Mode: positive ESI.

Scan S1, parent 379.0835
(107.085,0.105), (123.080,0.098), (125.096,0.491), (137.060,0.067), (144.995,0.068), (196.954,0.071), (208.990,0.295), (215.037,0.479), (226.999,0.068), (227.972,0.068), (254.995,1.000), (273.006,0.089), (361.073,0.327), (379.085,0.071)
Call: Mass differences fit H2O to 361.073. Low-mass fragments fit 125.096 C8H13O+, 107.085 C8H11+. Formula: undetermined. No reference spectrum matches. Eluted at 49 s.

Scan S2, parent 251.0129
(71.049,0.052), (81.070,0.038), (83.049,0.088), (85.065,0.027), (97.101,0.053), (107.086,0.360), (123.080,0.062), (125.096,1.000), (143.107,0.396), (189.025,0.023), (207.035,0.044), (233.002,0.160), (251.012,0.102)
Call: Mass differences fit H2O to 233.002. Formula: undetermined. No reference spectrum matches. Eluted at 49 s.

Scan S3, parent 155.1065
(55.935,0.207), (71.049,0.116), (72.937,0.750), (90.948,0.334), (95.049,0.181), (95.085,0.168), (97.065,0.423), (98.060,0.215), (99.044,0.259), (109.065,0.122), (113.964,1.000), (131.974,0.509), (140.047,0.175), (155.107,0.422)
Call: Ion C9H15O2+, likely [M+H]+ of C9H14O2; structure open. Much of the strong signal is not assigned to this ion. Eluted at 49 s.

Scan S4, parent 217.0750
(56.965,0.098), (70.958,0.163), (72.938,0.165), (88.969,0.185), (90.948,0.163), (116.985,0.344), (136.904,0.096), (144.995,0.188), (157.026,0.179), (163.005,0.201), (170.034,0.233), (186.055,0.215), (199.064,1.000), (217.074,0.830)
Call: Probably not a sample metabolite as such: calcium adduct ion, CaC9H16NONa+. Estimated probability 0.58. Eluted at 49 s.

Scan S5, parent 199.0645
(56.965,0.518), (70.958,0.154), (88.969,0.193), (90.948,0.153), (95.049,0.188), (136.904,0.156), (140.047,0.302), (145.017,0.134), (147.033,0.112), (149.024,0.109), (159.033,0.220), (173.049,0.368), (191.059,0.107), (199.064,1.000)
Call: Low-mass fragments fit 95.049 C6H7O+. Formula: undetermined. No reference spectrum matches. Eluted at 49 s.

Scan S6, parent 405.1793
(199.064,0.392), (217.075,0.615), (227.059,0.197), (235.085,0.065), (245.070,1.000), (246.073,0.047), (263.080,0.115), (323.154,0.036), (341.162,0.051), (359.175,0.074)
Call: Tentative formulas, best first: C16H29N4O6S+ (97% of fragment height). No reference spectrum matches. Eluted at 50 s.

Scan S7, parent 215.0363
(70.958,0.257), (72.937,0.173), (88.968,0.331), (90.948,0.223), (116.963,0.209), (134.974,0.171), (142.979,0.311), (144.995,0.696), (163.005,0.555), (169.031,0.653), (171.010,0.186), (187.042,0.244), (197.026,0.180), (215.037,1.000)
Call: Probably not a sample metabolite as such: iron adduct ion, FeC8H15O3+. Estimated probability 0.95. Eluted at 50 s.

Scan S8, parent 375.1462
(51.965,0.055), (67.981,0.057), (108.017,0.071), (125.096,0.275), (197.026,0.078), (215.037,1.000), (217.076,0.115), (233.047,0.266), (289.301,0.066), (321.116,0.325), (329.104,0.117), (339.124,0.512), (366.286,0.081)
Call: Mass differences fit C2H6O to 329.104, 3 H2O to 321.116. Formula: undetermined. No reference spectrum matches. Eluted at 50 s.

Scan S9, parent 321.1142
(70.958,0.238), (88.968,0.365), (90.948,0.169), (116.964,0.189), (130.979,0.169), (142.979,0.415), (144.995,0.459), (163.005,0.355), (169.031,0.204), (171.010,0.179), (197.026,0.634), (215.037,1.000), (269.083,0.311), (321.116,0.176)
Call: Probably not a sample metabolite as such: iron adduct ion, FeC16H25O3+. Estimated probability 0.92. Eluted at 51 s.

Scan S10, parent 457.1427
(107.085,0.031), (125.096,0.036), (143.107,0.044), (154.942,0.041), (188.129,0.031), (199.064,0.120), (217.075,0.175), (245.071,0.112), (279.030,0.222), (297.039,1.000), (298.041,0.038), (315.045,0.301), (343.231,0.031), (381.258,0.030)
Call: Formula: undetermined. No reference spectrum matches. Eluted at 51 s.

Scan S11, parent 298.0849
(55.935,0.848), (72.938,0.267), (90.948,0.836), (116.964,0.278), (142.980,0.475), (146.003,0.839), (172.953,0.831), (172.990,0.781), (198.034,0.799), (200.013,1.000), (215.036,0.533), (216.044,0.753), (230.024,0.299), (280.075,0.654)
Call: Probably not a sample metabolite as such: iron adduct ion, FeC12H19N4Na+. Estimated probability 0.91. Eluted at 52 s.

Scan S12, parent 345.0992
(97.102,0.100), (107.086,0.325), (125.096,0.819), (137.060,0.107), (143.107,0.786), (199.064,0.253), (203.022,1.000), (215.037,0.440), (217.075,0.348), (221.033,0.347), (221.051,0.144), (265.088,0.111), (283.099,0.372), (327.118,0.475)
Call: Low-mass fragments fit 107.086 C8H11+, 97.102 C7H13+. Formula: undetermined. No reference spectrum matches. Eluted at 52 s.

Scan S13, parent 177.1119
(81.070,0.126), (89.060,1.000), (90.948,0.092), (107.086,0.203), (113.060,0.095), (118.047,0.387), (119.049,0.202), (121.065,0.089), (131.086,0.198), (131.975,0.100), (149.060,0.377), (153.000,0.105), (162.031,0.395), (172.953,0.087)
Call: The ion is C8H17O4+. Eluted at 53 s.

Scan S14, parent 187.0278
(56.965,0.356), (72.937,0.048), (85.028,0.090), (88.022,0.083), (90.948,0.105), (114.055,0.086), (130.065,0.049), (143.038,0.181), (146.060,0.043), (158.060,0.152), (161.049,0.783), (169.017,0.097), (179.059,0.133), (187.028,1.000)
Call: Probably not a sample metabolite as such: calcium adduct ion, CaC7H10NONa+. Estimated probability 0.55. Eluted at 54 s.

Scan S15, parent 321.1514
(144.994,0.050), (163.004,0.054), (193.210,0.046), (197.025,0.067), (201.010,0.046), (214.236,0.056), (215.036,0.090), (222.023,0.053), (286.839,0.055), (303.141,1.000) C12H24NaO7+ loss of H2O, (306.329,0.053), (321.152,0.708) precursor
Call: Best ion formula, uncertain: C12H26NaO8+. A better scan would help confirm this. Estimated probability 0.83. Eluted at 56 s.

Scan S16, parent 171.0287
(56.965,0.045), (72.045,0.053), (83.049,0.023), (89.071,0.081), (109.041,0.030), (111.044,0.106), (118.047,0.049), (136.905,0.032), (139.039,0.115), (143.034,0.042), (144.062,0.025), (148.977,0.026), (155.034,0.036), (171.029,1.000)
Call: Ion C7H7O5+, likely [M+H]+ of C7H6O5; structure open. Eluted at 56 s.

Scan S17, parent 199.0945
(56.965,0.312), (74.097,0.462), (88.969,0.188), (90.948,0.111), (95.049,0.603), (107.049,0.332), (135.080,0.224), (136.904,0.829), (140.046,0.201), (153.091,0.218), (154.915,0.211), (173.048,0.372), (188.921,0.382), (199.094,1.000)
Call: Best ion formula, uncertain: C8H16NaO4+. This ion alone may not settle the call. Much of the strong signal is not assigned to this ion. Eluted at 57 s.

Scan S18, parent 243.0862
(125.096,0.230) C8H13O+ loss of C3H2O5, (137.060,0.155) C8H9O2+ loss of C3H6O4, (140.047,0.467) C7H8O3+•, (155.070,0.711) C8H11O3+ loss of C3H4O3, (165.055,0.163) C9H9O3+ loss of C2H6O3, (181.049,0.540) C9H9O4+ loss of C2H6O2, (185.049,0.349), (193.050,0.176) C10H9O4+ loss of CH6O2, (197.049,0.149), (203.059,0.421), (207.066,0.249) C11H11O4+ loss of 2 H2O, (215.059,1.000), (233.070,0.450), (243.086,0.157) precursor
Call: Ion C11H15O6+, likely [M+H]+ of C11H14O6; structure open. Estimated probability 1.00. Eluted at 59 s.
Ranked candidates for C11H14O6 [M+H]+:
- 2,3-dihydroxy-1-(4-hydroxy-3,5-dimethoxyphenyl)propan-1-one, COc1cc(C(=O)C(O)CO)cc(OC)c1O 0.43
- COc1cc(C(=O)C(O)CO)cc(CO)c1O 0.04
- not listed 0.53

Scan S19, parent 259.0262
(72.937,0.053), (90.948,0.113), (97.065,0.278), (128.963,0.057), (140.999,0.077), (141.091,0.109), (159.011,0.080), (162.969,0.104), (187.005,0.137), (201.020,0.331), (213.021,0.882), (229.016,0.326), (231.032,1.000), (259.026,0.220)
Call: Probably not a sample metabolite as such: iron adduct ion, FeC9H15O5+. Estimated probability 0.85. Eluted at 60 s.

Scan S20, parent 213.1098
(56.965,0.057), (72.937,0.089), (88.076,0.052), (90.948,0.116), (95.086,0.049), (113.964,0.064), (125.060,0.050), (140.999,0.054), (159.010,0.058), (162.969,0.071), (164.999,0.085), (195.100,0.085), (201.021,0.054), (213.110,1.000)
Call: Best ion formula, uncertain: C9H18NaO4+. The call may need more than this one scan. Eluted at 61 s.

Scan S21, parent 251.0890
(82.065,0.067), (83.049,0.066) C5H7O+ loss of C6H9NaO4, (95.086,0.048) C7H11+ loss of C4H5NaO5, (101.060,0.125) C5H9O2+ loss of C6H7NaO3, (121.101,0.031) C9H13+ loss of C2H3NaO5, (125.060,0.033) C7H9O2+ loss of C4H7NaO3, (125.097,0.100) C8H13O+ loss of C3H3NaO4, (169.049,0.109) C8H9O4+ loss of C3H7NaO, (186.056,0.035), (207.154,0.030), (213.021,0.038), (218.082,0.192), (219.083,0.038), (251.089,1.000) precursor
Call: Best ion formula, uncertain: C11H16NaO5+. This ion alone may not settle the call. Estimated probability 0.75. Eluted at 61 s.

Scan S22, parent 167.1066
(79.054,0.283) C6H7+ loss of C4H8O2, (81.070,0.367) C6H9+ loss of C4H6O2, (93.070,0.297) C7H9+ loss of C3H6O2, (105.963,0.317), (107.085,0.671) C8H11+ loss of C2H4O2, (109.065,1.000) C7H9O+ loss of C3H6O, (121.065,0.419) C8H9O+ loss of C2H6O, (121.101,0.269) C9H13+ loss of CH2O2, (123.080,0.298) C8H11O+ loss of C2H4O, (125.060,0.422) C7H9O2+ loss of C3H6, (125.096,0.583) C8H13O+ loss of C2H2O, (149.060,0.715), (149.096,0.520) C10H13O+ loss of H2O, (167.107,0.826) precursor
Call: Ion C10H15O2+, likely [M+H]+ of C10H14O2; structure open. Estimated probability 0.83. Eluted at 61 s.

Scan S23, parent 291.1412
(123.044,0.089) C7H7O2+ loss of C4H17NaO5, (126.055,0.094), (139.039,0.140) C7H7O3+ loss of C4H17NaO4, (165.055,0.021), (259.115,1.000) C10H20NaO6+ loss of CH4O, (260.119,0.057), (291.141,0.427) precursor
Call: Best ion formula, uncertain: C11H24NaO7+. This ion alone may not settle the call. Estimated probability 0.65. Eluted at 64 s.

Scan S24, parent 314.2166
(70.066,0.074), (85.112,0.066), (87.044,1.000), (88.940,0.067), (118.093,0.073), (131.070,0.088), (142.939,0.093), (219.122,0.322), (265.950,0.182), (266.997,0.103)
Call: Low-mass fragments fit 87.044 C4H7O2+, 70.066 C4H8N+. Formula: undetermined. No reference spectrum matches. Eluted at 65 s.

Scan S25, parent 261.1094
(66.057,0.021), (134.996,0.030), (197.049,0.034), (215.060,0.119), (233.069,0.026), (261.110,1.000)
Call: The ion is C13H18NaO4+. This ion alone may not settle the call. Eluted at 65 s.

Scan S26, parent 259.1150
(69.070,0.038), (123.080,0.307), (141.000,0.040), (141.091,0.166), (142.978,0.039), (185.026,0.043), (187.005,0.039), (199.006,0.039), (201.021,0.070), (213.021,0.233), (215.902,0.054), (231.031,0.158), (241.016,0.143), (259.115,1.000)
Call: Best ion formula, uncertain: C10H20NaO6+. This ion alone may not settle the call. Eluted at 66 s.

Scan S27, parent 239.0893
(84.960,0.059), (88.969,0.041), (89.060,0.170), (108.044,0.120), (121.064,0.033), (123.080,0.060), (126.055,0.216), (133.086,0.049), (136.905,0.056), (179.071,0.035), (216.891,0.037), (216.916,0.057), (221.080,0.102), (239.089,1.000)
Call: The ion is C10H16NaO5+. A better scan would help confirm this. Eluted at 68 s.

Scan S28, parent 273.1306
(77.064,0.024), (99.044,0.025), (123.044,0.038), (155.107,0.043) C9H15O2+ loss of C2H7NaO4, (167.070,0.056) C9H11O3+ loss of C2H11NaO3, (176.162,0.026), (215.089,1.000) C8H16NaO5+ loss of C3H6O, (215.110,0.043), (224.208,0.021), (245.010,0.039), (245.044,0.023), (255.032,0.035), (273.130,0.738) precursor
Call: Ion C11H22NaO6+, likely [M+Na]+ of C11H22O6; structure open. Estimated probability 0.70. Eluted at 69 s.

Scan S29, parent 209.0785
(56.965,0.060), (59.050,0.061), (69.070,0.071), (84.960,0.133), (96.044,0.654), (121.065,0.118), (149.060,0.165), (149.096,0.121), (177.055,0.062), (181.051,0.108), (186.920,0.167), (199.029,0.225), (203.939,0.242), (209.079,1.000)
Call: Best ion formula, uncertain: C9H14NaO4+. A better scan would help confirm this. Much of the strong signal is not assigned to this ion. Eluted at 71 s.

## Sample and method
Instrument: Q Exactive
Study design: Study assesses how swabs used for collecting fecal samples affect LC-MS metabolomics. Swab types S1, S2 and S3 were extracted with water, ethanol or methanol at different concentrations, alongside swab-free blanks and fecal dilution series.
Method: C18 RP-UHPLC Q Exactive positive
Run type: blank
Data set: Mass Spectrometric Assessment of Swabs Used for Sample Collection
